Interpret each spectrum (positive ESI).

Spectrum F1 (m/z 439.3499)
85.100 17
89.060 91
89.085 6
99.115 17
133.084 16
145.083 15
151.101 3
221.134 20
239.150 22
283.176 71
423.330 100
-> Fragments with one fitting formula: 89.060 C4H9O2+, 85.100 C6H13+. No formula scored well. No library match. tR 629 s.

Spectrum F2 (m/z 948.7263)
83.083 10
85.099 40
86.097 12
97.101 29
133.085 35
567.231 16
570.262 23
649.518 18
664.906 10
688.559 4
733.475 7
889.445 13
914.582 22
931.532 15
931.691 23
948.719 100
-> Precursor loses NH3 to 931.691. Fragments with one fitting formula: 97.101 C7H13+, 86.097 C5H12N+. No formula scored well. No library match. tR 287 s.

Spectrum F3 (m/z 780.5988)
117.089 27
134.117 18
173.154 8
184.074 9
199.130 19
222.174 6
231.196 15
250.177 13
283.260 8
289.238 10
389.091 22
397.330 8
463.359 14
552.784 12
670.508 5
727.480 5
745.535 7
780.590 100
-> Fragments with one fitting formula: 173.154 C10H21O2+, 134.117 C6H16NO2+. No formula scored well. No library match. tR 270 s.

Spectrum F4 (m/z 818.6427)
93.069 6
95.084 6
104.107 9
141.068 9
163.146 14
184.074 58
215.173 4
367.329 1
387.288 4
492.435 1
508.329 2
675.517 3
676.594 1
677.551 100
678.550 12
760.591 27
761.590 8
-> Fragments with one fitting formula: 104.107 C5H14NO+, 93.069 C7H9+. No formula scored well. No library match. tR 395 s.

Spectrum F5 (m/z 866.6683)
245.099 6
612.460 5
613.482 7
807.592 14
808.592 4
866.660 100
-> Likely the lipid PC 40:1 (C48H94NO8P, [M+Na]+). Another ion of the same compound would help confirm this. tR 431 s.
Fragment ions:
  612.460 = C31H67NO8P+
  807.592 = C45H85NaO8P+ (loss of C3H9N)
  866.660 = C48H94NNaO8P+ (precursor)

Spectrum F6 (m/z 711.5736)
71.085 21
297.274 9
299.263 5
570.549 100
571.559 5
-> Precursor loses C2H8NO4P to 570.549. Fragments with one fitting formula: 71.085 C5H11+. No formula scored well. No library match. tR 387 s.

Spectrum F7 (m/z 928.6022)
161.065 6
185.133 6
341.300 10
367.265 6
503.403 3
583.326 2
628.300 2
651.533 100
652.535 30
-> Tentative composition C49H87NO13P+. tR 347 s.
Fragment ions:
  185.133 = C14H17+
  367.265 = C25H35O2+

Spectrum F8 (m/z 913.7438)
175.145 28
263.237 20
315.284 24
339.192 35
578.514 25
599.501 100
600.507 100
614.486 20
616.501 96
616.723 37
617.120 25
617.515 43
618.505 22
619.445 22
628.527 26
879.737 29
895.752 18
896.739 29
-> Tentative composition C52H102N2O8P+. Another ion of the same compound would help confirm this. tR 434 s.

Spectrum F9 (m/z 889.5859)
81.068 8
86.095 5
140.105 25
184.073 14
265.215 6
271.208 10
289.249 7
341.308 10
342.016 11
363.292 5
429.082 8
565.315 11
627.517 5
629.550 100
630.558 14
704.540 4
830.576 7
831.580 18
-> Likely formula C47H85O13P ([M+H]+, ion C47H86O13P+). Class: Glycerophospholipids. tR 360 s.
Fragment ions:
  184.073 = C9H12O4+•
  265.215 = C17H29O2+
  565.315 = C27H50O10P+
  629.550 = C41H73O4+
  630.558 = C41H74O4+•

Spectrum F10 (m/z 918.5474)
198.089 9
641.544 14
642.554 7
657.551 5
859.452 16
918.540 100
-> Tentative composition C48H82NNaO12P+. Another ion of the same compound would help confirm this. tR 358 s.

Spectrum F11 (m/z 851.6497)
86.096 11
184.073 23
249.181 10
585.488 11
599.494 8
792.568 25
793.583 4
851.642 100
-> Precursor loses C3H9N to 792.568. Fragments with one fitting formula: 86.096 C5H12N+. No formula scored well. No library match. tR 421 s.

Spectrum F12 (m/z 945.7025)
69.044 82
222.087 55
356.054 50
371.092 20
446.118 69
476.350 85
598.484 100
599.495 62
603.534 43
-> Composition C61H94NaO6+; not identified further. Another ion of the same compound would help confirm this. tR 450 s.

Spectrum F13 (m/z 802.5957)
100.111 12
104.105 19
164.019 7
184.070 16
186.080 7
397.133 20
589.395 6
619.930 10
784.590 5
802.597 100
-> Tentative composition C44H83NO9P+. The selected precursor is its M+2 isotope peak. tR 329 s.

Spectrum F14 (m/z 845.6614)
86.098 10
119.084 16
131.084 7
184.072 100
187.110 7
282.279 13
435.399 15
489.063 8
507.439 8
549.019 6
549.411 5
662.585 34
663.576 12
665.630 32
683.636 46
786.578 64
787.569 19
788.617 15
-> Tentative composition C48H91N2NaO6P+. tR 414 s.
Fragment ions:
  131.084 = C10H11+
  282.279 = C18H36NO+
  435.399 = C32H51+
  786.578 = C45H82NNaO6P+ (loss of C3H9N)
  787.569 = C44H81N2NaO6P+ (loss of C4H10)

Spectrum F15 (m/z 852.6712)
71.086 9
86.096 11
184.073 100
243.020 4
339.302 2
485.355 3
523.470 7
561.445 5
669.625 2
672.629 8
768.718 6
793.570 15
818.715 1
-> Fragments with one fitting formula: 86.096 C5H12N+, 71.086 C5H11+. No formula scored well. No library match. tR 428 s.

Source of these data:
Acquired on: 6560 Q-TOF LC/MS
Study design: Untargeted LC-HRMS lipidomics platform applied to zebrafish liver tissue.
Run type: pooled QC
Data set: Lipidomics of zebrafish liver tissues
